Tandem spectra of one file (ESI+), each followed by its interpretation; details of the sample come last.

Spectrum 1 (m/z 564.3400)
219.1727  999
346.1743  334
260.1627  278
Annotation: Candidate ion formulas, none certain: C31H51NO6P+ 0.42. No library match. Retention time: 35.4 min.

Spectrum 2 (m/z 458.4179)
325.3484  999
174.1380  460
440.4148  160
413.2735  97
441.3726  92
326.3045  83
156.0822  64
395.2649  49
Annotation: The ion is C27H56NO4+. A better scan would help confirm this. Retention time: 36.2 min.

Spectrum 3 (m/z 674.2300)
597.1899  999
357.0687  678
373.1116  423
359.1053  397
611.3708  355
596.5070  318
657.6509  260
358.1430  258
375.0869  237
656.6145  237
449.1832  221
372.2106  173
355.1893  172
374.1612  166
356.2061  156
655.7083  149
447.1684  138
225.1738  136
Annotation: Candidate ion formulas, none certain: C35H36N3O11+ 0.09. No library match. Retention time: 36.3 min.

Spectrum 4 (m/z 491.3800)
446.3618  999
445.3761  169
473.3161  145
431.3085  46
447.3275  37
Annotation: Precursor loses CH2O2 to 445.3761. Candidate ion formulas, none certain: C29H51N2O4+ 0.65. If right, neutral C29H50N2O4, [M+H]+. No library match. Retention time: 36.6 min.

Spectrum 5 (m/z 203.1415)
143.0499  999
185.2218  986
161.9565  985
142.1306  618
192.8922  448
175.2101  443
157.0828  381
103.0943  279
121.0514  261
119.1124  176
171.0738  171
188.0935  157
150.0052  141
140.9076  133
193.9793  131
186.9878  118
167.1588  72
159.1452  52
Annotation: The ion is C14H19O+. A better scan would help confirm this. Much of the strong signal is not assigned to this ion. Retention time: 37.2 min.

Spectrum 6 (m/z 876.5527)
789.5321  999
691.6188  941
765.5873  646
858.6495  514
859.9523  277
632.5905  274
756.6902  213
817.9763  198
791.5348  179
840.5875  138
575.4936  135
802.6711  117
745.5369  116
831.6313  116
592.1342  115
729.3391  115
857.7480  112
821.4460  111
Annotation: Ion formula probably C45H83NO13P+. Retention time: 37.6 min.

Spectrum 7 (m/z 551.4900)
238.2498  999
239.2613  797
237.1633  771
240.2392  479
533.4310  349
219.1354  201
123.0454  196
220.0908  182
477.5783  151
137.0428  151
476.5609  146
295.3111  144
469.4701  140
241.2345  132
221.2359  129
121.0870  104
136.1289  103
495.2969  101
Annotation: Ion formula probably C35H65O4+. What was isolated is the M+2 isotope of that ion. Retention time: 37.8 min.

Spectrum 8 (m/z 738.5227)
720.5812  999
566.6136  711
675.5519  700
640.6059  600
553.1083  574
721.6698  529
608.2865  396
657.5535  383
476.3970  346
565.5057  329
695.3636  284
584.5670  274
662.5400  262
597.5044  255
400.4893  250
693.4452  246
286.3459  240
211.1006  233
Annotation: Precursor loses C2H8NO4P to 597.5044. Ion formula probably C38H77NO10P+. Much of the strong signal is not assigned to this ion. Retention time: 37.9 min.

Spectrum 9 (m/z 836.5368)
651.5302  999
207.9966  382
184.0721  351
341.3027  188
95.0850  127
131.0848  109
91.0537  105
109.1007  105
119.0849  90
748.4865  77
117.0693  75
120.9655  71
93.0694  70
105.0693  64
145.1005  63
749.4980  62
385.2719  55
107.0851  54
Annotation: A weak lead: PS 40:6, C46H78NO10P, [M+H]+. (p = 0.69). Retention time: 38.8 min.

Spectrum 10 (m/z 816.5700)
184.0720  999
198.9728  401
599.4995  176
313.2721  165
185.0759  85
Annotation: Likely the lipid PS 38:2 (C44H82NO10P, [M+H]+). (p = 0.86). Retention time: 39.1 min.

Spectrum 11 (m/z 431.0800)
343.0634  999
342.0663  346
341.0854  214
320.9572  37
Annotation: Candidate ion formulas, none certain: C18H15N4O9+ 0.18. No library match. Retention time: 45.1 min.

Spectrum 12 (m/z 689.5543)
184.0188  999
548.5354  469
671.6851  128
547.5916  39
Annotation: Precursor loses C2H8NO4P to 548.5354. Ion formula probably C38H78N2O6P+. Retention time: 45.2 min.

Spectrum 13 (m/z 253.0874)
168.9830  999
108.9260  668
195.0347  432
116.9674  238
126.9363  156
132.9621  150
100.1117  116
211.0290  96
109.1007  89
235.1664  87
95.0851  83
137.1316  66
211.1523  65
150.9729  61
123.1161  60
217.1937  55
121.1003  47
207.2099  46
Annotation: Small ions: 123.1161 C9H15+, 109.1007 C8H13+, 95.0851 C7H11+. Formula: undetermined. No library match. Retention time: 45.6 min.

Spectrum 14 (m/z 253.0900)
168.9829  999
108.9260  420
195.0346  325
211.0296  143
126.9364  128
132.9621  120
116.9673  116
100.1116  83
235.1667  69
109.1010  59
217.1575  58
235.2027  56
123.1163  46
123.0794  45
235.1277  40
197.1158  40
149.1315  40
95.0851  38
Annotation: Small ions: 109.1010 C8H13+. Formula: undetermined. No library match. Retention time: 46.8 min.

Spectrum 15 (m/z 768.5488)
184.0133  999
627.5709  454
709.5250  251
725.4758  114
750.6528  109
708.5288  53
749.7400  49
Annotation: Ion formula probably C43H79NO8P+. Retention time: 47.4 min.

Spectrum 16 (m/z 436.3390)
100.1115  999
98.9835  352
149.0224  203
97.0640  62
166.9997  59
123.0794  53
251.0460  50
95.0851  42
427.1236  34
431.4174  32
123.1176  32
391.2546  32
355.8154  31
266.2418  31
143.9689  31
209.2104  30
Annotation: Small ions: 100.1115 C6H14N+, 97.0640 C6H9O+. Formula: undetermined. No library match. Retention time: 48.0 min.

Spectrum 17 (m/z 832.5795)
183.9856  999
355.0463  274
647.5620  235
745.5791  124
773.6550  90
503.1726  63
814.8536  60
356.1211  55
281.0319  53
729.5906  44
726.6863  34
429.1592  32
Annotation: Ion formula probably C48H83NO8P+. Much of the strong signal is not assigned to this ion. Retention time: 48.3 min.

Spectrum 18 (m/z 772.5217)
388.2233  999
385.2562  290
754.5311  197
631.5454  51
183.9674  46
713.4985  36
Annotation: The ion is C45H75NO7P+. A better scan would help confirm this. (p = 0.97). Retention time: 48.8 min.

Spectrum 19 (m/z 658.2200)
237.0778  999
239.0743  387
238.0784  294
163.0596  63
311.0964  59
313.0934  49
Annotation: Candidate ion formulas, none certain: C31H36N3O13+ 0.16. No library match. Retention time: 49.5 min.

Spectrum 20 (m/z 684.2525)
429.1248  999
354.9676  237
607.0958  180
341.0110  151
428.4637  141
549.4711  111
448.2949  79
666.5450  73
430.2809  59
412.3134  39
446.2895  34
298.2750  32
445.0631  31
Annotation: Reads as siloxane background ion. A better scan would help confirm this. (p = 0.93). Retention time: 49.5 min.

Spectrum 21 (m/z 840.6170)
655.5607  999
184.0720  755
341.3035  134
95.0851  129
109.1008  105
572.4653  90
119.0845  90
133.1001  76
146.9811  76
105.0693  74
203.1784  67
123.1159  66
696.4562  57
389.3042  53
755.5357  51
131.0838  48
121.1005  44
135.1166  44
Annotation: Small ions: 133.1001 C10H13+, 123.1159 C9H15+, 119.0845 C9H11+, 109.1008 C8H13+, 105.0693 C8H9+, 95.0851 C7H11+. Formula: undetermined. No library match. Retention time: 49.8 min.

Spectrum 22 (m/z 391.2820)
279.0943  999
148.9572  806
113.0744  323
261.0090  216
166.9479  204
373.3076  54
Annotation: Ion formula probably C24H39O4+. A better scan would help confirm this. Much of the strong signal is not assigned to this ion. Retention time: 50.2 min.

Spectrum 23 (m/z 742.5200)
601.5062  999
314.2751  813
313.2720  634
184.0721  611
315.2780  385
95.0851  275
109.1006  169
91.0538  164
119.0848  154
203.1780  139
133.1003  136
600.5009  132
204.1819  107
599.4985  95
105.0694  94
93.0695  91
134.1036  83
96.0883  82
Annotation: Small ions: 133.1003 C10H13+, 119.0848 C9H11+, 109.1006 C8H13+, 105.0694 C8H9+, 95.0851 C7H11+, 93.0695 C7H9+, 91.0538 C7H7+. Commonly read as 91.0538 (benzyl or tropylium), though other structures fit. Formula: undetermined. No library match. Retention time: 50.3 min.

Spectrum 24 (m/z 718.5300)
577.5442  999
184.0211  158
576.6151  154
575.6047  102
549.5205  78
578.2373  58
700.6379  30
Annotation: Candidate ion formulas, none certain: C39H77NO8P+ 0.15. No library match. Retention time: 50.9 min.

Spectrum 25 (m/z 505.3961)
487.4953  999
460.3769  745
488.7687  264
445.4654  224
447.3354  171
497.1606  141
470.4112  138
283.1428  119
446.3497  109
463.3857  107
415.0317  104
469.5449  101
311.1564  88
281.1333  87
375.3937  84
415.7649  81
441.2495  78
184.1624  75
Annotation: Precursor loses C2H2O to 463.3857, CH3NO to 460.3769. Formula: undetermined. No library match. Retention time: 51.0 min.

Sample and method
Source: Mus musculus
Acquired on: LTQ Orbitrap Velos
Preparation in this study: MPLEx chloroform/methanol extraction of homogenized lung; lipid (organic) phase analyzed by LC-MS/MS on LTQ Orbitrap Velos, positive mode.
Run details: material: lung; time: 2 days; treatment: mock infection (PBS); method: lipidomics LC-MS/MS positive mode, LTQ Orbitrap Velos
Title: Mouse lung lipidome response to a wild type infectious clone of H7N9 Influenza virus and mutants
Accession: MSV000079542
